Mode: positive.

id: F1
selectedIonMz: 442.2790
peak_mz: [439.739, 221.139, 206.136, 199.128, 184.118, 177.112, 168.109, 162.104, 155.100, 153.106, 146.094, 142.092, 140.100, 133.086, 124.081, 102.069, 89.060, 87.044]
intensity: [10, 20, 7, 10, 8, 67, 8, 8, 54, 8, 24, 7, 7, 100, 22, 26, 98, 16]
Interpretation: Ion formula probably C23H40NO7+. A better scan would help confirm this. Estimated probability 0.84. Retention time: 205 s.
Peak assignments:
- 87.044 C4H7O2+
- 89.060 C4H9O2+
- 221.139 C10H21O5+

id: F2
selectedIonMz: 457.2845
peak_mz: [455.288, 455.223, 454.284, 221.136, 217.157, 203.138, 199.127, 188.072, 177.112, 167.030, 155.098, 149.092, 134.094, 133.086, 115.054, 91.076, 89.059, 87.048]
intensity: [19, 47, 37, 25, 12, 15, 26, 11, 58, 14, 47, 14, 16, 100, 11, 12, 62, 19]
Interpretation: Low-mass fragments fit 149.092 C5H13N2O3+, 115.054 C9H7+, 91.076 C4H11O2+, 89.059 C4H9O2+. Commonly read as 89.059 (polyethylene glycol unit), though other structures fit. No formula scored well. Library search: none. Retention time: 201 s.

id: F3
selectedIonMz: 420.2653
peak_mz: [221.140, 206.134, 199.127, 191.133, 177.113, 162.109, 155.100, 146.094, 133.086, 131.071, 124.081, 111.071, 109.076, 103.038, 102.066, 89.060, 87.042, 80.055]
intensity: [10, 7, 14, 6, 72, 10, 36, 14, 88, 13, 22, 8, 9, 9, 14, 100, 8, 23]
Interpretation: Low-mass fragments fit 109.076 C6H9N2+, 103.038 C4H7O3+, 102.066 C3H8N3O+, 89.060 C4H9O2+. Commonly read as 89.060 (polyethylene glycol unit), though other structures fit. No formula scored well. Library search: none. Retention time: 203 s.

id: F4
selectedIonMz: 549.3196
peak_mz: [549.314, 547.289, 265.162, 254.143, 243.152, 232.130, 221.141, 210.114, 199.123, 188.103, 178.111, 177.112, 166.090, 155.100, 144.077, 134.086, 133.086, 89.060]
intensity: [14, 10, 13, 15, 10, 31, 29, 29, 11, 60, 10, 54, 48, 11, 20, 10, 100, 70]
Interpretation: Low-mass fragments fit 144.077 C5H10N3O2+, 89.060 C4H9O2+. Commonly read as 89.060 (polyethylene glycol unit), though other structures fit. No formula scored well. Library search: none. Retention time: 201 s.

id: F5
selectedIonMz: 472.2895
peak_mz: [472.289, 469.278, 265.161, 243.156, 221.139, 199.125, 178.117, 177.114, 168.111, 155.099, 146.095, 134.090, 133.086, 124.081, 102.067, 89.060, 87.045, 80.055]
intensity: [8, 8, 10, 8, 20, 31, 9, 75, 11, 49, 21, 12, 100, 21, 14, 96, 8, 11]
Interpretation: Ion formula probably C24H42NO8+. A better scan would help confirm this. Estimated probability 0.78. Retention time: 195 s.
Peak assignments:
- 89.060 C4H9O2+
- 221.139 C10H21O5+
- 472.289 C24H42NO8+ (precursor)

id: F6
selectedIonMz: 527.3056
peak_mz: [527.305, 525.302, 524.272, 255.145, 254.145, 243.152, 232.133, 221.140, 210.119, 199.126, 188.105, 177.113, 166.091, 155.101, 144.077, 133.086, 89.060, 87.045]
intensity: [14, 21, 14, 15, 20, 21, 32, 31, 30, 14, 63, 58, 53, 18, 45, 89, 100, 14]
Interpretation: Ion formula probably C24H47O12+. A better scan would help confirm this. Estimated probability 0.82. Retention time: 200 s.
Peak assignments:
- 87.045 C4H7O2+
- 89.060 C4H9O2+
- 255.145 C10H23O7+

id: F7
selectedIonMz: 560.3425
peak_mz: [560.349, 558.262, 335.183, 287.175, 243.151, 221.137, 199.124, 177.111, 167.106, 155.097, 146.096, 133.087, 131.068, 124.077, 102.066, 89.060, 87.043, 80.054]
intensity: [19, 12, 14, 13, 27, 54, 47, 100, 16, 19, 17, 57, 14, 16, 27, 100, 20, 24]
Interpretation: Ion formula probably C28H50NO10+. A better scan would help confirm this. Retention time: 205 s.

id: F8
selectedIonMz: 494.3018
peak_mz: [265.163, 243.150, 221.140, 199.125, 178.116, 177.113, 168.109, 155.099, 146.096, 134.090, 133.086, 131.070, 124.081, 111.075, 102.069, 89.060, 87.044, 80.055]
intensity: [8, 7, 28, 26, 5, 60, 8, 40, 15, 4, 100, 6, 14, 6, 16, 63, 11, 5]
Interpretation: Low-mass fragments fit 146.096 C10H12N+, 131.070 C6H11O3+, 89.060 C4H9O2+, 87.044 C4H7O2+. Commonly read as 89.060 (polyethylene glycol unit), though other structures fit. No formula scored well. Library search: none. Retention time: 197 s.

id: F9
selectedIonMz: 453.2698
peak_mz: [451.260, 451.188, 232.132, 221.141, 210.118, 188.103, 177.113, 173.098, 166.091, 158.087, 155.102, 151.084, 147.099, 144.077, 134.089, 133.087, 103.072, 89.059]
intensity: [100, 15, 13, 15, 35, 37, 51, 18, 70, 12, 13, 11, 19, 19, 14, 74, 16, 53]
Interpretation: Ion formula probably C21H41O10+. A better scan would help confirm this. Retention time: 205 s.

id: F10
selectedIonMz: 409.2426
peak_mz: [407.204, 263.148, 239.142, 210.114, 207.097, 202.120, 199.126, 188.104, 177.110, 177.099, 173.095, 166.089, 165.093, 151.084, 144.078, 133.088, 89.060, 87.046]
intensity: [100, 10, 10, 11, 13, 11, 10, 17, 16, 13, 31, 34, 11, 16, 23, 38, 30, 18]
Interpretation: Ion C19H37O9+, likely [M+H]+ of C19H36O9; structure open. Some main peaks are unassigned, so the spectrum may be mixed. Retention time: 199 s.

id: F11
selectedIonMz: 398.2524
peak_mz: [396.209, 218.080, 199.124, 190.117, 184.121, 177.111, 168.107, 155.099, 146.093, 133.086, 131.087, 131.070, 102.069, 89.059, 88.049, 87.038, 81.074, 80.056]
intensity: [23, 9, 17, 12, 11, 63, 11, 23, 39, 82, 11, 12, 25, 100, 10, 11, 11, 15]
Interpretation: Ion formula probably C21H36NO6+. A better scan would help confirm this. Estimated probability 0.78. Retention time: 200 s.
Peak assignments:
- 131.070 C6H11O3+

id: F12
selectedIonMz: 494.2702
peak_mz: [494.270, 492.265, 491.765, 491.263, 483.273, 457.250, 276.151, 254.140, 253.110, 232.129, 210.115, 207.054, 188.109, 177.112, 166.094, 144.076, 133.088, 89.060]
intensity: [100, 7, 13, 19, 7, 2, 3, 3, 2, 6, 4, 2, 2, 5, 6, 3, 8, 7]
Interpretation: Ion formula probably C24H41NNaO8+. Another ion of the same compound would help confirm this. Retention time: 195 s.

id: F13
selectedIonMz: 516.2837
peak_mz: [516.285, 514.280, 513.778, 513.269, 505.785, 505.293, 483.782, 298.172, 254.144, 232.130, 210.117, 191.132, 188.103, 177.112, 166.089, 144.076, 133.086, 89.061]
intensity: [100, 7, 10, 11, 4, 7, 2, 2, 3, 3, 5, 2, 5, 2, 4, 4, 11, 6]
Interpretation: Ion formula probably C22H46NO10S+. A better scan would help confirm this. Retention time: 197 s.

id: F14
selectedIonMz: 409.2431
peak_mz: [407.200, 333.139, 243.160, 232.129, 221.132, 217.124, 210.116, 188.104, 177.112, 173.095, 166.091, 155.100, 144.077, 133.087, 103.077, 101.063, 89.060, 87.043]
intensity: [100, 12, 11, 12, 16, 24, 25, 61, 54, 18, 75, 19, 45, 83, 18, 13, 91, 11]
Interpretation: Ion C19H37O9+, likely [M+H]+ of C19H36O9; structure open. Retention time: 200 s.

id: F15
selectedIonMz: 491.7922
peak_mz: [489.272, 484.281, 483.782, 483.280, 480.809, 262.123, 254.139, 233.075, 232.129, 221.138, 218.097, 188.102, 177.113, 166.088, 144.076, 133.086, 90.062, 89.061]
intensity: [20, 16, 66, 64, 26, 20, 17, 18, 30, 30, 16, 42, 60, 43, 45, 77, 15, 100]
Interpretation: Low-mass fragments fit 144.076 C5H10N3O2+. No formula scored well. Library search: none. Retention time: 195 s.

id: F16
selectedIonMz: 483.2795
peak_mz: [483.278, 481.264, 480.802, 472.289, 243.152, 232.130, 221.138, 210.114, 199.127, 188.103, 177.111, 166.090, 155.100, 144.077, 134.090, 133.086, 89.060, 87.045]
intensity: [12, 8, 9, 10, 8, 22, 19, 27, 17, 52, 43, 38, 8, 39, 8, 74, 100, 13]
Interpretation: Ion formula probably C22H43O11+. Another ion of the same compound would help confirm this. Estimated probability 0.51. Retention time: 194 s.
Peak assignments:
- 87.045 C4H7O2+
- 89.060 C4H9O2+
- 221.138 C10H21O5+
- 483.278 C22H43O11+ (precursor)

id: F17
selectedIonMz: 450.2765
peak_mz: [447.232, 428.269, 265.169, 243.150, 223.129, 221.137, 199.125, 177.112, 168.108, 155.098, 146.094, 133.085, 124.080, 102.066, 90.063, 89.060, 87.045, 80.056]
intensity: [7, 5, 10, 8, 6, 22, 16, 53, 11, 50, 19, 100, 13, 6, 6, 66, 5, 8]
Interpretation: Low-mass fragments fit 89.060 C4H9O2+, 87.045 C4H7O2+. Commonly read as 89.060 (polyethylene glycol unit), though other structures fit. No formula scored well. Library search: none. Retention time: 192 s.

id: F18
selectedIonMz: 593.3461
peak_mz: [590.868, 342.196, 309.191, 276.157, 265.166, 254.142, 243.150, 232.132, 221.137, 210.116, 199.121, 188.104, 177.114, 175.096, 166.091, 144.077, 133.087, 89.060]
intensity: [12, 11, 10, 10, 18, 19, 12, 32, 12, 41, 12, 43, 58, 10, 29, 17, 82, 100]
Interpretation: Low-mass fragments fit 144.077 C5H10N3O2+, 89.060 C4H9O2+. Commonly read as 89.060 (polyethylene glycol unit), though other structures fit. No formula scored well. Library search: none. Retention time: 206 s.

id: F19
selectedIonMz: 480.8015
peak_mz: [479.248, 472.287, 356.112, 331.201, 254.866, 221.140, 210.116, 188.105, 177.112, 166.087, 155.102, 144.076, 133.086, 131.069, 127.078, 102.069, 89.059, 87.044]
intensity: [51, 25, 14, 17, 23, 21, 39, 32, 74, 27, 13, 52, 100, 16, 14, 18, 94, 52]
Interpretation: Low-mass fragments fit 166.087 C9H12NO2+, 144.076 C5H10N3O2+, 89.059 C4H9O2+, 87.044 C4H7O2+. Commonly read as 89.059 (polyethylene glycol unit), though other structures fit. No formula scored well. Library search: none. Retention time: 195 s.

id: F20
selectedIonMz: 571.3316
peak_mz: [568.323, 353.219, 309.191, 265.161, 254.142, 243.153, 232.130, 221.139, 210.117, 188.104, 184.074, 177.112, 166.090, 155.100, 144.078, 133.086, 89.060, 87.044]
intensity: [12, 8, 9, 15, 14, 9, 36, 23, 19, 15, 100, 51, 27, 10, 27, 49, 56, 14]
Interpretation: Low-mass fragments fit 89.060 C4H9O2+, 87.044 C4H7O2+. Commonly read as 89.060 (polyethylene glycol unit), though other structures fit. No formula scored well. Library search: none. Retention time: 204 s.

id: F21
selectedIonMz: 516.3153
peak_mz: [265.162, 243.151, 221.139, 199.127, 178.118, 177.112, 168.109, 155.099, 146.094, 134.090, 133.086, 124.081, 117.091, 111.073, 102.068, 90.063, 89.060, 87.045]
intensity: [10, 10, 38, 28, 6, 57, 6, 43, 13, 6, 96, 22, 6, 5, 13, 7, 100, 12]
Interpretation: Ion formula probably C26H46NO9+. A better scan would help confirm this. Estimated probability 0.77. Retention time: 199 s.
Peak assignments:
- 87.045 C4H7O2+
- 89.060 C4H9O2+
- 117.091 C6H13O2+
- 221.139 C10H21O5+

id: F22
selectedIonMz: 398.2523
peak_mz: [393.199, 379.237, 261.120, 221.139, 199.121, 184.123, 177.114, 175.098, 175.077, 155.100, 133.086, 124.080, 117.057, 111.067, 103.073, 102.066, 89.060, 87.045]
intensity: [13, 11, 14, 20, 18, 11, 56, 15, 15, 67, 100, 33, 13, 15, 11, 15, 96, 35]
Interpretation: Ion formula probably C21H36NO6+. A better scan would help confirm this. Estimated probability 0.78. Retention time: 200 s.
Peak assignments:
- 87.045 C4H7O2+
- 117.057 C8H7N+•
- 379.237 C21H33NO5+•

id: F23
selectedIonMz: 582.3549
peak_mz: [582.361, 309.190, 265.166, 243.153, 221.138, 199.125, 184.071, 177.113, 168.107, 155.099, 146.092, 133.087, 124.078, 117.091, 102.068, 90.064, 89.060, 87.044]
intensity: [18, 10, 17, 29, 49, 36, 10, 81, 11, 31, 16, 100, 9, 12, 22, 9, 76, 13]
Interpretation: Low-mass fragments fit 146.092 C5H12N3O2+, 117.091 C6H13O2+, 89.060 C4H9O2+, 87.044 C4H7O2+. Commonly read as 89.060 (polyethylene glycol unit), though other structures fit. No formula scored well. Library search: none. Retention time: 206 s.

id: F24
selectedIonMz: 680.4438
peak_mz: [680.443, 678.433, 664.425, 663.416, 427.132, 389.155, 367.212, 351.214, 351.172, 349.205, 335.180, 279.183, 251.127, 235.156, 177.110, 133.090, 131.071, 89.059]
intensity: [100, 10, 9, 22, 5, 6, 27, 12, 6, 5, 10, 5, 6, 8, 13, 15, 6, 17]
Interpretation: Neutral losses: NH3 to 663.416. Low-mass fragments fit 131.071 C6H11O3+, 89.059 C4H9O2+. Commonly read as 89.059 (polyethylene glycol unit), though other structures fit. No formula scored well. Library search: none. Retention time: 191 s.

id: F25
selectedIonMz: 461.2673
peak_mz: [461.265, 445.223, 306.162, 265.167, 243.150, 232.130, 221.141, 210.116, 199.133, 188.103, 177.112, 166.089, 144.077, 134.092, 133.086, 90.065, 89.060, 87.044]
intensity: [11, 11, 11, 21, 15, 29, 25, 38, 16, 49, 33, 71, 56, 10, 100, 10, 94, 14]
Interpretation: Low-mass fragments fit 144.077 C5H10N3O2+, 89.060 C4H9O2+, 87.044 C4H7O2+. Commonly read as 89.060 (polyethylene glycol unit), though other structures fit. No formula scored well. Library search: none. Retention time: 193 s.
